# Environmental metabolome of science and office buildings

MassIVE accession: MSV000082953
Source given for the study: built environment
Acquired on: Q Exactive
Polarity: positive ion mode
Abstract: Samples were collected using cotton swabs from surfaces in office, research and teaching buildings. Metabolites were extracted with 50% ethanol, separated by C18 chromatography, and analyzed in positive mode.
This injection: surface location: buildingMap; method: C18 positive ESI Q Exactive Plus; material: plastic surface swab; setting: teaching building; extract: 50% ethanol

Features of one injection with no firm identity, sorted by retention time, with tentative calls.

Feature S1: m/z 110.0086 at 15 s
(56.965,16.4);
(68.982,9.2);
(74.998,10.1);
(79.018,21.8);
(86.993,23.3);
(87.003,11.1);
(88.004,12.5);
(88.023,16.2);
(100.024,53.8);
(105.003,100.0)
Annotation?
Reads as magnesium adduct ion (MgC3H4NO2+).

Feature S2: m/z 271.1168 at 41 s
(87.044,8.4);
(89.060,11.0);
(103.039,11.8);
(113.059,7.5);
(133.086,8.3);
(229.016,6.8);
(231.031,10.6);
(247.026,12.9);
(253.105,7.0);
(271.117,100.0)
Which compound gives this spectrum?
Low-mass fragments fit 133.086 C6H13O3+, 113.059 C6H9O2+, 103.039 C4H7O3+, 89.060 C4H9O2+, 87.044 C4H7O2+. Possible markers: 133.086 (polyethylene glycol unit), 89.060 (polyethylene glycol unit).

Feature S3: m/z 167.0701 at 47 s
(84.960,72.8);
(102.970,21.0);
(105.033,13.3) C7H5O+ loss of C2H6O2;
(107.085,24.3);
(109.065,27.6) C7H9O+ loss of C2H2O2;
(120.981,13.3);
(125.060,15.0) C7H9O2+ loss of C2H2O;
(149.060,19.3) C9H9O2+ loss of H2O;
(149.096,14.1);
(167.070,100.0) precursor
Annotation?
The ion is C9H11O3+. May be an in-source fragment.

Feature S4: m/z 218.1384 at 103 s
(99.044,19.2) C5H7O2+ loss of C5H13NO2;
(143.070,13.9) C7H11O3+ loss of C3H9NO;
(155.106,12.4) C9H15O2+ loss of CH5NO2;
(165.091,22.4) C10H13O2+ loss of 2 H2O + NH3;
(176.971,22.5);
(182.117,18.7) C10H16NO2+ loss of 2 H2O;
(183.101,96.2) C10H15O3+ loss of H2O + NH3;
(194.943,100.0);
(194.982,14.0);
(200.128,34.5) C10H18NO3+ loss of H2O
Identity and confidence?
The ion is C10H20NO4+.

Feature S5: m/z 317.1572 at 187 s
(99.044,7.8) C5H7O2+;
(137.060,22.0) C8H9O2+ loss of C5H17NaO5;
(143.070,6.5) C7H11O3+ loss of C6H15NaO4;
(149.060,12.7) C9H9O2+ loss of C4H17NaO5;
(151.075,18.7) C9H11O2+ loss of C4H15NaO5;
(175.075,10.0) C11H11O2+ loss of C2H15NaO5;
(259.151,5.4) C11H24NaO5+ loss of C2H2O2;
(265.143,10.9);
(271.095,9.1);
(317.157,100.0) precursor
What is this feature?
Tentative composition C13H26NaO7+. This ion alone may not settle the call.

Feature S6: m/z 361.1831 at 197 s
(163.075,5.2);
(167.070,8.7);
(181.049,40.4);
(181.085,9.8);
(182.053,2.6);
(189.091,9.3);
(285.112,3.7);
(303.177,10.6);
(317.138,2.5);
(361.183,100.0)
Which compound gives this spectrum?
Ranked ion formulas (unconfirmed): C15H30NaO8+ (score 0.21, explains 78%).

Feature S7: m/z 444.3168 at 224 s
(59.049,42.9) C3H7O+;
(87.044,10.5) C4H7O2+;
(89.060,100.0) C4H9O2+;
(101.060,10.0) C5H9O2+;
(103.075,32.6) C5H11O2+;
(133.086,48.4) C6H13O3+;
(147.101,29.4) C7H15O3+;
(177.112,11.1) C8H17O4+;
(191.128,10.0) C9H19O4+;
(427.290,10.7) C20H43O9+ loss of NH3
Which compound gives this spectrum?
Ion C20H46NO9+, likely [M+NH4]+ of C20H42O9; structure open. Class: Organooxygen compounds.

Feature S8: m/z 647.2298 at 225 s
(131.049,4.5) C9H7O+;
(137.059,6.2) C8H9O2+;
(155.070,3.8) C8H11O3+;
(181.049,60.6) C9H9O4+;
(199.060,4.3) C9H11O5+;
(235.133,4.0) C14H19O3+;
(253.143,6.8) C14H21O4+;
(343.102,8.0) C15H19O9+;
(387.237,5.5) C20H35O7+;
(647.229,100.0) precursor
Which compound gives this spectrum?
Ion C30H40NaO14+, likely [M+Na]+ of C30H40O14; structure open.
Structure candidates for C30H40O14 [M+Na]+, most likely first: COc1cc(C(=O)OCC2OC(OC3CC4(C)COC(C)(C3)C4(O)C=CC(C)=CC(=O)O)C(O)C(O)C2O)cc(OC)c1O, p=40%; none of these, p=60%
